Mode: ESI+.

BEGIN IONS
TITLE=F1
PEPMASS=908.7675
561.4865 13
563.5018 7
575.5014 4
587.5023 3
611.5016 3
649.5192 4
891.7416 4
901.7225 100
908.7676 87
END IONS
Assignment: Composition C58H102NO6+; not identified further. Retention time: 611 s.

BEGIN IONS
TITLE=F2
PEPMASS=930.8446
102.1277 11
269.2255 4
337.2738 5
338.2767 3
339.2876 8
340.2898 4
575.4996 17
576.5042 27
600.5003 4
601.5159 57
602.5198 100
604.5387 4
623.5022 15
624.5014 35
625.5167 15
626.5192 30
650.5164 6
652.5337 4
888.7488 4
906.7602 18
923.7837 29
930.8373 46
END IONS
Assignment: Ion formula probably C59H112NO6+. Retention time: 616 s.

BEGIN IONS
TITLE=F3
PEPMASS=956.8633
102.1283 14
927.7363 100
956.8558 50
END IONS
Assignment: Ion formula probably C61H114NO6+. Much of the strong signal is not assigned to this ion. Retention time: 619 s.

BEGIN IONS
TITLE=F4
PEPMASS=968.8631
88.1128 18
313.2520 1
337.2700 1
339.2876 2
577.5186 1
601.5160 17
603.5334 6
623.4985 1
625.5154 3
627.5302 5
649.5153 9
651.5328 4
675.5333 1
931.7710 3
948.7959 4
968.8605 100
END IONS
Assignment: Ion formula probably C62H114NO6+. (p = 0.81). Retention time: 621 s.
Assigned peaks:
339.2876 C21H39O3+
601.5160 C39H69O4+
603.5334 C39H71O4+
625.5154 C41H69O4+
627.5302 C41H71O4+
968.8605 C62H114NO6+ precursor

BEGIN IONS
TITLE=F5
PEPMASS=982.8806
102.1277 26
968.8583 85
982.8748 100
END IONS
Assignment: Ion formula probably C63H116NO6+. This scan alone may not settle the call. (p = 0.84). Retention time: 621 s.
Assigned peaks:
968.8583 C62H114NO6+ loss of CH2
982.8748 C63H116NO6+ precursor

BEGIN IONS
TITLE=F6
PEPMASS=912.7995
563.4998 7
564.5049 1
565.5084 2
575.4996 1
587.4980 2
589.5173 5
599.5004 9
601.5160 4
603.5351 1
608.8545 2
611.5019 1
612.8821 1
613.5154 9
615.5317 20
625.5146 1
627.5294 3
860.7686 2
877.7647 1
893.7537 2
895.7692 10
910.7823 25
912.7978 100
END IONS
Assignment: Composition C58H106NO6+; not identified further. (p = 0.97). Retention time: 623 s.
Assigned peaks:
563.4998 C36H67O4+
575.4996 C37H67O4+
589.5173 C38H69O4+
599.5004 C39H67O4+
601.5160 C39H69O4+
603.5351 C39H71O4+
611.5019 C40H67O4+
613.5154 C40H69O4+
615.5317 C40H71O4+
625.5146 C41H69O4+
860.7686 C54H102NO6+ loss of C4H4
877.7647 C58H101O5+ loss of H2O + NH3
895.7692 C58H103O6+ loss of NH3
912.7978 C58H106NO6+ precursor

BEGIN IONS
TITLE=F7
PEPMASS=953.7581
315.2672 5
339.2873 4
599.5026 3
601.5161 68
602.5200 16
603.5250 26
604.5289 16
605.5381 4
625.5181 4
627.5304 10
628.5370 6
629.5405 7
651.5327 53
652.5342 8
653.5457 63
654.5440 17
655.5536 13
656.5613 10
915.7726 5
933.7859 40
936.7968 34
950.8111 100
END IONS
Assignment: Composition C61H102NaO6+; not identified further. This ion alone may not settle the call. Retention time: 624 s.

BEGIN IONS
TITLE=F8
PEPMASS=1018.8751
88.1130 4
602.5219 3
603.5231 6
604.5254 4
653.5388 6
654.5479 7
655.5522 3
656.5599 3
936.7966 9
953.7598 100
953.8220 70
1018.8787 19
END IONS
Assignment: Ion formula probably C66H116NO6+. This scan alone may not settle the call. Much of the strong signal is not assigned to this ion. Retention time: 624 s.

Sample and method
Organism or sample type: Mus musculus
Study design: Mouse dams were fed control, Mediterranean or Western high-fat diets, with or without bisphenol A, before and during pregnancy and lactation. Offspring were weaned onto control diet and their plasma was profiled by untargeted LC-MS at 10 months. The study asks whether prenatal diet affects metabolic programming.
Sample: material: plasma; time: 10 months; treatment: maternal Western diet plus BPA
Data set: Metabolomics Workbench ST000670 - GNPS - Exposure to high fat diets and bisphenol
